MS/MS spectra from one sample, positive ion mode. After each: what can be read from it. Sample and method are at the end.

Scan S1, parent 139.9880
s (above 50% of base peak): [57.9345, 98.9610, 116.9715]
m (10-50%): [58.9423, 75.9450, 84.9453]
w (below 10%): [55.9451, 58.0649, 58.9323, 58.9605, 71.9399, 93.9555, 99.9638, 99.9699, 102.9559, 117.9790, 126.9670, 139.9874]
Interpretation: Reads as inorganic or metal-containing ion. (p = 0.80). Elutes at 10.9 min.

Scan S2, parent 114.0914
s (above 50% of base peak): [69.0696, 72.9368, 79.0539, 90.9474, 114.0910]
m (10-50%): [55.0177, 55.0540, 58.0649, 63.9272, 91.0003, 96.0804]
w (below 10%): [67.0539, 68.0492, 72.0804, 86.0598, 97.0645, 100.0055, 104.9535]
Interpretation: Likely formula C6H11NO ([M+H]+, ion C6H12NO+). (p = 0.79). Elutes at 11.0 min.
Peak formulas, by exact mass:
55.0177: C3H3O+ (loss of C3H9N)
55.0540: C4H7+ (loss of C2H5NO)
58.0649: C3H8N+ (loss of C3H4O)
67.0539: C5H7+ (loss of CH5NO)
68.0492: C4H6N+ (loss of C2H6O)
69.0696: C5H9+ (loss of CH3NO)
72.0804: C4H10N+ (loss of C2H2O)
79.0539: C6H7+ (loss of H2O + NH3)
86.0598: C4H8NO+ (loss of C2H4)
96.0804: C6H10N+ (loss of H2O)
97.0645: C6H9O+ (loss of NH3)
114.0910: precursor
Structure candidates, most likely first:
Caprolactam, OC1=NCCCCC1 as [M+H]+ (0.12)
Aminocaproic acid, NCCCCCC(=O)O as [M+H-H2O]+ (0.04)
Leucine, CC(C)CC(N)C(=O)O as [M+H-H2O]+ (0.04)
3-iminohexan-2-one, CCCC(=N)C(C)=O as [M+H]+ (0.03)
something else (0.77)

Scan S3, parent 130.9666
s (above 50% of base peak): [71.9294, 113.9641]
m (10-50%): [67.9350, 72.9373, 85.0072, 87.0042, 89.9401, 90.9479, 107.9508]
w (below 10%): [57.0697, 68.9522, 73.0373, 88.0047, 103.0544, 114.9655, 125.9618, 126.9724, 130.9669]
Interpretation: Reads as inorganic or metal-containing ion. (p = 0.80). Elutes at 11.0 min.

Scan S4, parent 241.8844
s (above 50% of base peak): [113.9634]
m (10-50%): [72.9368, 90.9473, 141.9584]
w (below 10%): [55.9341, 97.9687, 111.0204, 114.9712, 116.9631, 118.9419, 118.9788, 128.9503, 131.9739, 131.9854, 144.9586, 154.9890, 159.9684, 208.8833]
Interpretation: Reads as inorganic or metal-containing ion. (p = 0.80). Elutes at 11.0 min.

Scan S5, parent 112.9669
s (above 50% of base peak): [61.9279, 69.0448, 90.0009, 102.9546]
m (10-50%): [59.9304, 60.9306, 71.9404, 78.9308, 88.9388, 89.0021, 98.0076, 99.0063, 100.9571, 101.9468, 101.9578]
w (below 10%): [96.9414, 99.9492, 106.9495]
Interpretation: Reads as inorganic or metal-containing ion. (p = 0.80). Elutes at 11.0 min.

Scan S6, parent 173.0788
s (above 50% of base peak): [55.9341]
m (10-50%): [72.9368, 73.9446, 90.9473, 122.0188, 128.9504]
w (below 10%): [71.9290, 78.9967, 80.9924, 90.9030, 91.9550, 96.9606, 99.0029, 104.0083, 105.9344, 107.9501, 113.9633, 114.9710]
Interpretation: Reads as inorganic or metal-containing ion. (p = 0.80). Elutes at 11.0 min.

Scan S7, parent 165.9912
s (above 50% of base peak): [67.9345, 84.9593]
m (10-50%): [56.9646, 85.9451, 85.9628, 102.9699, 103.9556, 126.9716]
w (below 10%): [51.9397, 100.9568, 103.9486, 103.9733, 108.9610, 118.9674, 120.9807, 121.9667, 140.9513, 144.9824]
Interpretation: Reads as inorganic or metal-containing ion. (p = 0.80). Elutes at 11.0 min.

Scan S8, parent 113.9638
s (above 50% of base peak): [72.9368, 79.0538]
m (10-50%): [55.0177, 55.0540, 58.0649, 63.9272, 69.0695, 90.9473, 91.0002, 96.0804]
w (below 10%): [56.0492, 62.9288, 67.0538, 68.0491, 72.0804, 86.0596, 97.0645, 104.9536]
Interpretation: Formula: undetermined. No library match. Elutes at 11.0 min.

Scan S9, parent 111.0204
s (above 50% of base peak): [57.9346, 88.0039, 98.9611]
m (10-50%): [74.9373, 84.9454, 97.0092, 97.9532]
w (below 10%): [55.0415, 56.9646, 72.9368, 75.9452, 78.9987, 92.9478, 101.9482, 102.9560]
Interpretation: Reads as inorganic or metal-containing ion. (p = 0.80). Elutes at 11.1 min.

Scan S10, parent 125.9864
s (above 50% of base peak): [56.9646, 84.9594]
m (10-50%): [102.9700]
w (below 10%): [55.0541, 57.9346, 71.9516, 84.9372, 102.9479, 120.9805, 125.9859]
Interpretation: Reads as calcium adduct ion (CaC3H4NO2+). (p = 0.65). Elutes at 11.1 min.

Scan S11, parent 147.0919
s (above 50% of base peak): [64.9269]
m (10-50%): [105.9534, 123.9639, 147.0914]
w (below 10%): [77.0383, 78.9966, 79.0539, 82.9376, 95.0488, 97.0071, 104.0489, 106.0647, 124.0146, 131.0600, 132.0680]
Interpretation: Ion formula C9H11N2+; adduct and structure open. This scan alone may not settle the call. Some main peaks are unassigned, so the spectrum may be mixed. Elutes at 11.1 min.

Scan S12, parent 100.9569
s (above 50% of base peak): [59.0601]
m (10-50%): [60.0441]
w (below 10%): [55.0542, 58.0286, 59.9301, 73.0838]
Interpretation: Formula: undetermined. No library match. Elutes at 11.1 min.

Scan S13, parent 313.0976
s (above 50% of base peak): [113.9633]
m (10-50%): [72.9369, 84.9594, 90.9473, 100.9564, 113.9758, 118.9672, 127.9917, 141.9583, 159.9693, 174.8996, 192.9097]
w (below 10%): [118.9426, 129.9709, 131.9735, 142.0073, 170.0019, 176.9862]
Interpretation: Reads as iron adduct ion (FeC13H23NO4+). (p = 0.65). Elutes at 11.1 min.

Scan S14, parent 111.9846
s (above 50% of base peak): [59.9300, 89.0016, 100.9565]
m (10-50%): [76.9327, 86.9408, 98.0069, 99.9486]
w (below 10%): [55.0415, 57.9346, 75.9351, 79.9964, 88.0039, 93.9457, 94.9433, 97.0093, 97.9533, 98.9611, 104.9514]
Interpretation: Reads as inorganic or metal-containing ion. (p = 0.80). Elutes at 11.2 min.

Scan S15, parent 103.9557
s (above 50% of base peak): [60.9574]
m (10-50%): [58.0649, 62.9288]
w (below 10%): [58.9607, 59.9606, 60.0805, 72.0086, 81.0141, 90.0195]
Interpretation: Reads as inorganic or metal-containing ion. (p = 0.80). Elutes at 11.2 min.

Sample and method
Sample: method: Orbitrap ID-X, LC-MS/MS; run type: blank
Data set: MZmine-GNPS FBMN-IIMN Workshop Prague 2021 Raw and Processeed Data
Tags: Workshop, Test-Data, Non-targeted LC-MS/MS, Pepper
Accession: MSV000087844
